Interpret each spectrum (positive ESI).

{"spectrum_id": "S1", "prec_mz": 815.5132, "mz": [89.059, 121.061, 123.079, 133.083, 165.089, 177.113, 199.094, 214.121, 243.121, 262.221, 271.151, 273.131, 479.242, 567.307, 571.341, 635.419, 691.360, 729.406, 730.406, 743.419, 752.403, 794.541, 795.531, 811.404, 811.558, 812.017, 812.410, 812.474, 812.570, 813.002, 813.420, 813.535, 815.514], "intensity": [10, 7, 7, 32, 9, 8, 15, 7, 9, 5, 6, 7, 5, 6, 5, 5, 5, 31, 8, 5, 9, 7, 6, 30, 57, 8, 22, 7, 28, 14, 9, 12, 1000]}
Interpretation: Best ion formula, uncertain: C41H76NaO14+. This ion alone may not settle the call. Observed at 6.3 min.

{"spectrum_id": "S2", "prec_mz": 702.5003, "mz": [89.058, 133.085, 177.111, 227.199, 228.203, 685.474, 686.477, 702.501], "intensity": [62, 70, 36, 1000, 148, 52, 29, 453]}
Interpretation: [M+NH4]+ of C34H68O13; probably CCCCCCCCCCCC(=O)OCCOCCOCCOCCOCCOCCOCCOCCOCCOCCOCCO or a near isomer. Likely class: Fatty Acyls. Observed at 6.2 min.
Ranked candidates for C34H68O13 [M+NH4]+: CCCCCCCCCCCC(=O)OCCOCCOCCOCCOCCOCCOCCOCCOCCOCCOCCO (76%); other (24%)

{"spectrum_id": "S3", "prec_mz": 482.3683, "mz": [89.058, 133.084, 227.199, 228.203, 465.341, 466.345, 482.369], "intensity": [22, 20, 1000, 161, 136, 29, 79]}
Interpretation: Assigned ions: 465.341 C24H49O8+, 227.199 C14H27O2+. [M+NH4]+ of C24H48O8; probably CCCCCCCCCCCC(=O)OCCOCCOCCOCCOCCOCCO or a near isomer. Likely class: Fatty Acyls. Observed at 6.3 min.
Ranked candidates for C24H48O8 [M+NH4]+: CCCCCCCCCCCC(=O)OCCOCCOCCOCCOCCOCCO (77%); other (23%)

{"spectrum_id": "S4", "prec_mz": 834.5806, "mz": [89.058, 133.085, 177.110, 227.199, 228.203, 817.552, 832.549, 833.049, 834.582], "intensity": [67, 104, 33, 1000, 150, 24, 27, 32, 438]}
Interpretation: [M+NH4]+ of C40H80O16; probably CCCCCCCCCCCC(=O)OCCOCCOCCOCCOCCOCCOCCOCCOCCOCCOCCOCCOCCOCCO or a near isomer. Observed at 6.2 min.
Ranked candidates for C40H80O16 [M+NH4]+: CCCCCCCCCCCC(=O)OCCOCCOCCOCCOCCOCCOCCOCCOCCOCCOCCOCCOCCOCCO (76%); other (24%)

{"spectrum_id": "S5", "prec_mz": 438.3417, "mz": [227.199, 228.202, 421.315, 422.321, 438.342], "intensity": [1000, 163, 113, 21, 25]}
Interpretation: Assigned ions: 421.315 C22H45O7+, 227.199 C14H27O2+. [M+NH4]+ of C22H44O7; probably CCCCCCCCCCCC(=O)OCCOCCOCCOCCOCCO or a near isomer. Likely class: Fatty Acyls. Observed at 6.3 min.
Ranked candidates for C22H44O7 [M+NH4]+: CCCCCCCCCCCC(=O)OCCOCCOCCOCCOCCO (75%); other (25%)

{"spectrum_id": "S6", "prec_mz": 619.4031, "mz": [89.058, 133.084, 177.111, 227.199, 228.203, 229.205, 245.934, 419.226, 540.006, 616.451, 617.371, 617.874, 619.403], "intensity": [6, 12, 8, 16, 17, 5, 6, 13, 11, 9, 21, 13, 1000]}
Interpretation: Best ion formula, uncertain: C30H60NaO11+. Observed at 6.2 min.

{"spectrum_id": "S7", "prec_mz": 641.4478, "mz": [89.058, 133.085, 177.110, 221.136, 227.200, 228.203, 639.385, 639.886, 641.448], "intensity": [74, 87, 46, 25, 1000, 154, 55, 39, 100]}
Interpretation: [M+H]+ of C32H64O12; probably CCCCCCCCCCCC(=O)OCCOCCOCCOCCOCCOCCOCCOCCOCCOCCO or a near isomer. Likely class: Fatty Acyls. Observed at 6.2 min.
Ranked candidates for C32H64O12 [M+H]+: CCCCCCCCCCCC(=O)OCCOCCOCCOCCOCCOCCOCCOCCOCCOCCO (78%); other (22%)

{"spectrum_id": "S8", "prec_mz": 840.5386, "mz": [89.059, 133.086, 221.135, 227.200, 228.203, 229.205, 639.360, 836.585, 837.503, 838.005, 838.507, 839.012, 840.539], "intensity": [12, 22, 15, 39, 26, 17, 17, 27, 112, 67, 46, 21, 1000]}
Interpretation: Fragments with one fitting formula: 133.086 C6H13O3+, 89.059 C4H9O2+. Commonly read as 133.086 (polyethylene glycol unit), though other structures fit. Observed at 6.2 min.

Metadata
Organism: Homo sapiens
MS platform: maXis impact HD
Sample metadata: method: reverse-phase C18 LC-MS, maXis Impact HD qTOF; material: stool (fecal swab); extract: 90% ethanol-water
Title: American Gut Phase 1 - Metabolomics
Accession: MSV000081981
